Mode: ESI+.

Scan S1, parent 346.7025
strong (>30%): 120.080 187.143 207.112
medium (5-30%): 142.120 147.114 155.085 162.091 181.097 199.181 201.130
No confident match or formula. RT = 3.4 min

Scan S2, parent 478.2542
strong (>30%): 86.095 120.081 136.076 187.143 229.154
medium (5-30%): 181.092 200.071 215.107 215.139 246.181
Tentative composition C24H36N3O7+. Confidence 0.57. RT = 3.9 min.
Fragment ions: 120.081 = C8H10N+; 136.076 = C8H10NO+; 187.143 = C9H19N2O2+; 200.071 = C12H10NO2+; 215.107 = C14H15O2+; 215.139 = C10H19N2O3+; 229.154 = C11H21N2O3+; 246.181 = C11H24N3O3+

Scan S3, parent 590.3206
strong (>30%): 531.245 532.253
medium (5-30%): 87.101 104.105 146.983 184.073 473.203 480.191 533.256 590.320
Tentative composition C30H50NNaO7P+. RT = 6.6 min

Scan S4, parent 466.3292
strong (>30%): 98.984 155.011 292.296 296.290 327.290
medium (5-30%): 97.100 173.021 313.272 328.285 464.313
Small ions: 97.100 C7H13+. RT = 7.1 min

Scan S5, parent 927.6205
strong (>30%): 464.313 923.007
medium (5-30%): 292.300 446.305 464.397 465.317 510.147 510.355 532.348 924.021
Tentative composition C46H93N2O12P2+. This ion alone may not settle the call. Confidence 0.62. RT = 7.1 min.
Fragment ions: 292.300 = C20H38N+; 446.305 = C30H40NO2+; 464.313 = C23H47NO6P+; 510.355 = C25H53NO7P+; 532.348 = C27H50NO9+

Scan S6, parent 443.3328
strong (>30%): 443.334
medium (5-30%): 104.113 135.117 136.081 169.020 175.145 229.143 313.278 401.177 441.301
Small ions: 135.117 C10H15+. RT = 7.9 min

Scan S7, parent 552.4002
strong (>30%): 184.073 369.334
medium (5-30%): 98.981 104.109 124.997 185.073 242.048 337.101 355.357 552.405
Tentative composition C28H59NO7P+. RT = 8.1 min

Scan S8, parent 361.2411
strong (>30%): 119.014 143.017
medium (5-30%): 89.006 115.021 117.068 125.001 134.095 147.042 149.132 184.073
Tentative composition C19H37O4S+. Confidence 0.51. RT = 9.2 min.
Fragment ions: 89.006 = C3H5OS+; 115.021 = C5H7OS+; 143.017 = C6H7O2S+; 149.132 = C11H17+
Possible structures for C19H36O4S [M+H]+ (probability): 3-(3-oxo-3-tridecoxypropyl)sulfanylpropanoic acid, CCCCCCCCCCCCCOC(=O)CCSCCC(=O)O: 0.25; not listed: 0.75

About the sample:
Sample origin: Mus musculus
Instrument: maXis
Study design: Untargeted metabolomics of duodenum tissue from germ-free and specific-pathogen-free mice to see how the gut microbiota shapes the small-intestine metabolome, including bile acids. Several animals per group, with QC mixes and blanks.
Genotype: specific pathogen free
Material: duodenum tissue
Method: C18 reverse phase, ESI positive, maXis impact HD
Extract: methanol-water (7:3)
Study: GF vs. SPF Mouse Duodenum
Tags: duodenum, bile acid, mice
